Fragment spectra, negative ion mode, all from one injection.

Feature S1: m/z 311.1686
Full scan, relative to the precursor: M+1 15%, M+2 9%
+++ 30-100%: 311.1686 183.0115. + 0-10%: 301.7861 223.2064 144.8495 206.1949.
Likely formula C17H28O3S ([M-H]-, ion C17H27O3S-). This scan alone may not settle the call. Confidence 0.91. tR 3.7 min. Collision energy 40.
Assigned peaks: 311.1686 C17H27O3S- (precursor) | 223.2064 C15H27O- | 183.0115 C8H7O3S-
Candidates for C17H28O3S [M-H]-, with the chance of each: 0.12 4-undecan-3-ylbenzenesulfonic acid, CCCCCCCCC(CC)c1ccc(S(=O)(=O)O)cc1 | 0.10 4-undecan-6-ylbenzenesulfonic acid, CCCCCC(CCCCC)c1ccc(S(=O)(=O)O)cc1 | 0.06 C11-LAS, CCCCCCC(CCCC)c1ccc(S(=O)(=O)O)cc1 | 0.06 4-undecan-2-ylbenzenesulfonic acid, CCCCCCCCCC(C)c1ccc(S(=O)(=O)O)cc1 | 0.66 none of these

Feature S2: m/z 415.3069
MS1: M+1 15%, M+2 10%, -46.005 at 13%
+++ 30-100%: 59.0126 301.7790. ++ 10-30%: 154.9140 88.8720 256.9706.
Tentative composition C23H43O6-. This scan alone may not settle the call. tR 3.7 min. Collision energy 40.

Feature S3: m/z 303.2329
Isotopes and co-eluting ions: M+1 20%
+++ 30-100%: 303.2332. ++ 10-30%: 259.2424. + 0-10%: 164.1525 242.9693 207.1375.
Ion formula C20H31O2-; adduct and structure open. This scan alone may not settle the call. tR 3.7 min. Collision energy 40.

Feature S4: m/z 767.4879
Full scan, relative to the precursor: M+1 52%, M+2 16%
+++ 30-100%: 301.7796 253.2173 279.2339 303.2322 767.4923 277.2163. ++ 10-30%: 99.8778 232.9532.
Ion formula C42H72O10P-; adduct and structure open. tR 3.7 min. Collision energy 40.

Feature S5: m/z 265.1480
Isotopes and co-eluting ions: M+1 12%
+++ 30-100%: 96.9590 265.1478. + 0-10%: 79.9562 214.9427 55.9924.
Tentative composition C12H25O4S-. tR 3.7 min. Collision energy 40.

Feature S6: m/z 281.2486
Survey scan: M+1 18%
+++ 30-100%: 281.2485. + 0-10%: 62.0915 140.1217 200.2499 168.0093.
Tentative composition C18H33O2-. This scan alone may not settle the call. tR 3.8 min. Collision energy 40.

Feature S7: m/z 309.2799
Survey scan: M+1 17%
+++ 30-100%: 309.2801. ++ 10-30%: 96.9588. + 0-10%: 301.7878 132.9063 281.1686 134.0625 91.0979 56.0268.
Tentative composition C20H37O2-. This scan alone may not settle the call. tR 3.8 min. Collision energy 40.

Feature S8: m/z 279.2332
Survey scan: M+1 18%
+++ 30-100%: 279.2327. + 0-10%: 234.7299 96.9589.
Tentative composition C18H31O2-. This scan alone may not settle the call. tR 3.7 min. Collision energy 40.

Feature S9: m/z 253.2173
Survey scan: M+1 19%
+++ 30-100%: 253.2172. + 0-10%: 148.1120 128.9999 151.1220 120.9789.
Tentative composition C16H29O2-. This scan alone may not settle the call. tR 3.8 min. Collision energy 40.

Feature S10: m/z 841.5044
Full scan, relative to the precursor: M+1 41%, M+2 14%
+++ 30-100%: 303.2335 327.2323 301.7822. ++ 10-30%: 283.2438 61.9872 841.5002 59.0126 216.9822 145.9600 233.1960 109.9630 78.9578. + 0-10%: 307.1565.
Ion formula C48H74O10P-; adduct and structure open. This scan alone may not settle the call. Confidence 0.98. tR 3.7 min. Collision energy 40.
Assigned peaks: 841.5002 C48H74O10P- (precursor) | 327.2323 C22H31O2- | 303.2335 C20H31O2- | 283.2438 C21H31-

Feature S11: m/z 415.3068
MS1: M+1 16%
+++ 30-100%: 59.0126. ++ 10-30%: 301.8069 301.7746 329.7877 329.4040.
Tentative composition C23H43O6-. This scan alone may not settle the call. tR 3.8 min. Collision energy 40.

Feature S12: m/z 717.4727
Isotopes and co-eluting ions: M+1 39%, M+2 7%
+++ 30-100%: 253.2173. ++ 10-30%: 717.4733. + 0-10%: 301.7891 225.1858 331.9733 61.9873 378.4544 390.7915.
Tentative composition C38H70O10P-. tR 3.7 min. Collision energy 40.
Assigned peaks: 717.4733 C38H70O10P- (precursor) | 253.2173 C16H29O2- | 225.1858 C14H25O2-

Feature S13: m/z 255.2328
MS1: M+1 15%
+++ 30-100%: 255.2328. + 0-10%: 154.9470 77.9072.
Tentative composition C16H31O2-. This scan alone may not settle the call. tR 3.8 min. Collision energy 40.

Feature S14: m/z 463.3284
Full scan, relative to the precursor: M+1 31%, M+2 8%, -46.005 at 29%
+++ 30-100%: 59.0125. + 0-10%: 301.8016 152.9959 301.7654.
Tentative composition C24H47O8-. This scan alone may not settle the call. tR 3.8 min. Collision energy 40.

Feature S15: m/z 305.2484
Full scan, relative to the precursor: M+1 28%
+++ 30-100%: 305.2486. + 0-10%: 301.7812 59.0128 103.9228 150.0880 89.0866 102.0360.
Tentative composition C20H33O2-. This scan alone may not settle the call. tR 3.7 min. Collision energy 40.

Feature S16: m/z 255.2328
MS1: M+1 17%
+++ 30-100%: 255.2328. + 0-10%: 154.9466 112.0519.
Tentative composition C16H31O2-. This scan alone may not settle the call. tR 3.7 min. Collision energy 40.

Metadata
Sample origin: Homo sapiens
Acquired on: Thermo Q Exactive HF hybrid Orbitrap
This injection: material: A549 cells; strain: A549; treatment: mock infection (DMEM only); time: 4 days
Title: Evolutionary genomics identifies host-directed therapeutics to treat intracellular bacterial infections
